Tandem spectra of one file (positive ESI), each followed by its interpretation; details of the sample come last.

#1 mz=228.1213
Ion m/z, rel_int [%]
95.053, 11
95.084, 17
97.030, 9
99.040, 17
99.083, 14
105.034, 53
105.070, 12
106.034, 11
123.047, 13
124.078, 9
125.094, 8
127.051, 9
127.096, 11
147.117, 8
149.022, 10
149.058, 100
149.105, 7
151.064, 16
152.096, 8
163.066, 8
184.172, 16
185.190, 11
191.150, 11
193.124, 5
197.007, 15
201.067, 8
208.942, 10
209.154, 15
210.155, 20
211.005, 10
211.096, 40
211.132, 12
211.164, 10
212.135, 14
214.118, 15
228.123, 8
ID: Ion formula C11H18NO4+; adduct and structure open. This scan alone may not settle the call. tR 3.3 min.

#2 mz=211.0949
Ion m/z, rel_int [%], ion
99.048, 11, 
105.034, 59, C7H5O+ benzoyl
105.053, 12, C4H9O3+
107.086, 13, C8H11+
119.079, 10, 
125.063, 9, 
148.840, 8, 
148.947, 7, 
149.059, 100, C9H9O2+
150.063, 12, 
152.106, 7, 
154.079, 11, 
169.087, 13, C9H13O3+
193.130, 11, 
195.138, 6, 
211.096, 17, C11H15O4+ precursor
ID: Likely 2-(2-Hydroxyethoxy)ethyl benzoate, O=C(OCCOCCO)c1ccccc1 (C11H14O4, [M+H]+). Likely class: Benzene and substituted derivatives. This scan alone may not settle the call. (p = 0.76). tR 3.3 min.
Possible structures for C11H14O4 [M+H]+ (probability): 2-(2-Hydroxyethoxy)ethyl benzoate, O=C(OCCOCCO)c1ccccc1 76%; not listed 24%

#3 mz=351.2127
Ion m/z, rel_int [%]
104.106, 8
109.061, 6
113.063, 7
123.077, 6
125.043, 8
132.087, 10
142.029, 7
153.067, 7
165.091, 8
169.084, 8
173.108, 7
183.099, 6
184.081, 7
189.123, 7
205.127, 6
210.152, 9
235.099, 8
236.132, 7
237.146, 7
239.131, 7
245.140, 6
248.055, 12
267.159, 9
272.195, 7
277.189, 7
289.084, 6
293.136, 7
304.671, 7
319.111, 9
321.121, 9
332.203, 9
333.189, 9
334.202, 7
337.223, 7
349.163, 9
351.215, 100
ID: Tentative composition C20H31O5+. This scan alone may not settle the call. tR 3.4 min.

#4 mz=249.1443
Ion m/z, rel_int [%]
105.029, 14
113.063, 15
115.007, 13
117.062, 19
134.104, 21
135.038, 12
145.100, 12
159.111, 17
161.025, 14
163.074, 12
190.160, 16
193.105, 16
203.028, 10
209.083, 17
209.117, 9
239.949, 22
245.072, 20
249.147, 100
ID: Tentative composition C13H22NaO3+. This ion alone may not settle the call. Some main peaks are unassigned, so the spectrum may be mixed. tR 3.4 min.

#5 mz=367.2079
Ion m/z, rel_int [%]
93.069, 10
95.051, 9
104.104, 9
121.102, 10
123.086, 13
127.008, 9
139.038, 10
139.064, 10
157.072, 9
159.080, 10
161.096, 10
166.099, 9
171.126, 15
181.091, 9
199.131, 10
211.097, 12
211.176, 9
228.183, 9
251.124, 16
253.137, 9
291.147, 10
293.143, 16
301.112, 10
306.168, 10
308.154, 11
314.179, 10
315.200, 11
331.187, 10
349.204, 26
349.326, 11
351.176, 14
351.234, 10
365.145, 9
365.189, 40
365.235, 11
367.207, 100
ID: Mass differences fit 2 H2O to 331.187. By mass alone: 95.051 C6H7O+. No confident formula. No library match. tR 3.4 min.

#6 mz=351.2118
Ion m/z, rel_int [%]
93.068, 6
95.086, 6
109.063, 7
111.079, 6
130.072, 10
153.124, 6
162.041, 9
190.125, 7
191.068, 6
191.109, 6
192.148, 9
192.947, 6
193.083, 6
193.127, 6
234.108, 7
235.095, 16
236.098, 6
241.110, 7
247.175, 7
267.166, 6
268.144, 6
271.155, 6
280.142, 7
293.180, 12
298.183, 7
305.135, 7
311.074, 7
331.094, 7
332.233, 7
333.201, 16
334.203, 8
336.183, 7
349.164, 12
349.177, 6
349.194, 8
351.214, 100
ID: Tentative composition C20H31O5+. This scan alone may not settle the call. tR 3.4 min.

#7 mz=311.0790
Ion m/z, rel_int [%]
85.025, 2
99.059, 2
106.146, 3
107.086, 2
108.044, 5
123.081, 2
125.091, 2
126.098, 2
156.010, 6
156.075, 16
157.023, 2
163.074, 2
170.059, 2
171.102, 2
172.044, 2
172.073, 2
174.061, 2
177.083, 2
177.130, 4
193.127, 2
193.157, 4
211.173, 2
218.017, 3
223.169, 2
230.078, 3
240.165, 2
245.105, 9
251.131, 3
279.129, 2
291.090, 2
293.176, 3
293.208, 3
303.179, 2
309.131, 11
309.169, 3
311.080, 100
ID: Tentative composition C12H15N4O4S+. tR 3.5 min.

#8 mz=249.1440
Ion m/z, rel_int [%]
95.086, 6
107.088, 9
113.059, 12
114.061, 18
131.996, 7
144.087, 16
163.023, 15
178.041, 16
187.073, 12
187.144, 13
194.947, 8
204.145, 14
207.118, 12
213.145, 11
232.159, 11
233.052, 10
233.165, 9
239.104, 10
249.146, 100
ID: Tentative composition C13H22NaO3+. This ion alone may not settle the call. tR 3.5 min.

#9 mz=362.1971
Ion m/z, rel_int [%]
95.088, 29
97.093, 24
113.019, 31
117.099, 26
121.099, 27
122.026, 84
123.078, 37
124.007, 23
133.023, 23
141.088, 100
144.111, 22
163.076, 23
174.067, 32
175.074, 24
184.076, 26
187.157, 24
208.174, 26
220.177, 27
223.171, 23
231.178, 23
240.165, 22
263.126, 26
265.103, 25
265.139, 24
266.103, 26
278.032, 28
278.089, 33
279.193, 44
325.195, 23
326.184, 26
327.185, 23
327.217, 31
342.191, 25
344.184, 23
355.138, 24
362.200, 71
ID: Mass differences fit HF to 342.191. No confident formula. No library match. tR 3.5 min.

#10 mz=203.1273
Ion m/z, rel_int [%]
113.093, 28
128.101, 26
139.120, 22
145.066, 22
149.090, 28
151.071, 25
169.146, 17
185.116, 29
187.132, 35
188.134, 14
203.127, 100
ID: Tentative composition C10H19O4+. tR 3.5 min.

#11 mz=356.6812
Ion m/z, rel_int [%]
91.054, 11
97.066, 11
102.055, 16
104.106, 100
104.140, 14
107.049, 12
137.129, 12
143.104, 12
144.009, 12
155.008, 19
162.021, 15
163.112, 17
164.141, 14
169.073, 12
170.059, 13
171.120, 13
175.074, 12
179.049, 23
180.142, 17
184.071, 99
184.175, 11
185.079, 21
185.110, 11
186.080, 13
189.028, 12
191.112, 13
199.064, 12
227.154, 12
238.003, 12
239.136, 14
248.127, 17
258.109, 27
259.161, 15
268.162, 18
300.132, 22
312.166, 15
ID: By mass alone: 104.106 C5H14NO+, 102.055 C4H8NO2+. Possible markers: 104.106 (choline). No confident formula. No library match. tR 3.6 min.

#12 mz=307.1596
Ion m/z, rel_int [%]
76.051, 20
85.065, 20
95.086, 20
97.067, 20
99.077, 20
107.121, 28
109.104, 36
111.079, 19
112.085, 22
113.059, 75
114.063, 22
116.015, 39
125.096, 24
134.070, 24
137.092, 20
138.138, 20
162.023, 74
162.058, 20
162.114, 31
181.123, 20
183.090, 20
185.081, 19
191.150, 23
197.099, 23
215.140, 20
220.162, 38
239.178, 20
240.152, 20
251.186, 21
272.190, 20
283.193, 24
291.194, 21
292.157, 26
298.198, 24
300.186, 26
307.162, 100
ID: Tentative composition C14H24N2NaO4+. This ion alone may not settle the call. tR 3.6 min.

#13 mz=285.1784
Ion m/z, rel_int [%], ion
83.061, 2, C4H7N2+
84.044, 7, C4H6NO+
95.094, 3, 
100.077, 2, C5H10NO+
107.048, 5, C7H7O+
107.084, 2, C8H11+
108.056, 3, 
111.084, 2, 
113.059, 10, C6H9O2+
129.043, 2, 
129.066, 17, C5H9N2O2+
130.051, 55, C5H8NO3+
134.063, 2, 
139.111, 15, C9H15O+
140.114, 4, 
147.076, 20, C5H11N2O3+
147.125, 2, 
148.062, 2, 
148.080, 2, 
153.092, 2, C9H13O2+
156.137, 10, C9H18NO+
173.101, 2, 
184.064, 2, 
200.088, 2, 
209.098, 2, 
222.151, 4, C13H20NO2+
239.180, 2, 
240.159, 6, C13H22NO3+
264.057, 2, 
266.006, 2, 
267.169, 3, C14H23N2O3+
268.156, 13, C14H22NO4+
269.117, 2, 
269.159, 4, 
270.153, 3, 
285.181, 100, C14H25N2O4+ precursor
ID: A weak lead: FA 9:1 amide of glutamine, C14H24N2O4, [M+H]+. (p = 0.69). tR 3.6 min.

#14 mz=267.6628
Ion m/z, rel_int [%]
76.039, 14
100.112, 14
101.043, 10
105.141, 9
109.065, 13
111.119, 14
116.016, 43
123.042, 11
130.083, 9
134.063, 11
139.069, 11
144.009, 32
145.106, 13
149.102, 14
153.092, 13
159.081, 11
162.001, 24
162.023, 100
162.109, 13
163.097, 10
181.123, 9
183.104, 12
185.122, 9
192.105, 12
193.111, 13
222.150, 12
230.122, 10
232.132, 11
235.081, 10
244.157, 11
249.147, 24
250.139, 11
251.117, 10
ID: No confident formula. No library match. tR 3.7 min.

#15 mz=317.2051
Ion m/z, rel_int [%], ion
84.042, 21, 
99.085, 22, 
101.063, 25, 
102.054, 19, C4H8NO2+
107.050, 36, C7H7O+
124.052, 17, 
127.091, 17, 
129.065, 18, C5H9N2O2+
130.030, 21, 
130.050, 100, C5H8NO3+
133.063, 26, C9H9O+
134.070, 19, 
135.091, 20, C8H11N2+
136.123, 21, 
143.072, 24, C7H11O3+
147.079, 18, C10H11O+
148.069, 21, 
149.115, 21, 
152.076, 20, 
153.127, 31, C10H17O+
155.069, 18, C8H11O3+
170.151, 25, 
173.054, 18, C6H9N2O4+
177.022, 17, 
178.126, 19, 
184.089, 17, 
185.130, 19, 
235.045, 18, 
263.100, 21, 
272.185, 21, C14H26NO4+
277.187, 20, 
279.143, 19, 
282.171, 98, C15H24NO4+
299.197, 23, C15H27N2O4+
315.167, 31, 
317.208, 74, C15H29N2O5+ precursor
ID: C15H29N2O5+; most likely C15H28N2O5 as [M+H]+. No structure assigned. Likely class: Carboxylic acids and derivatives. This scan alone may not settle the call. (p = 0.82). tR 3.7 min.

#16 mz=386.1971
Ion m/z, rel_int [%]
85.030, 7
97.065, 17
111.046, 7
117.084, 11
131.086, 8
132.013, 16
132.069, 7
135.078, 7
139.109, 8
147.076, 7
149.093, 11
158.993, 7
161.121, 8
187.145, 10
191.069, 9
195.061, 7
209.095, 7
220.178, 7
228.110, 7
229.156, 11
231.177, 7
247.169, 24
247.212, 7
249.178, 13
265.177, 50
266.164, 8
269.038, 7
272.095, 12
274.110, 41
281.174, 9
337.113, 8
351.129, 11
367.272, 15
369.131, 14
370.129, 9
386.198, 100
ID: By mass alone: 111.046 C6H7O2+, 85.030 C4H5O2+. No confident formula. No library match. tR 3.7 min.

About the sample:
Organism or sample type: Homo sapiens
Instrument: maXis
Preparation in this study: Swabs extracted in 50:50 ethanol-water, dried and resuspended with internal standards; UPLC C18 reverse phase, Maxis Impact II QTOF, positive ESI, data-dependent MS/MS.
Time: Week 3
Method: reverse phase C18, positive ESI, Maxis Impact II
Clinical group: healthy
Material: skin swab, armpit
Study: Lululemon clothes study
Tags: clothes, beauty
Accession: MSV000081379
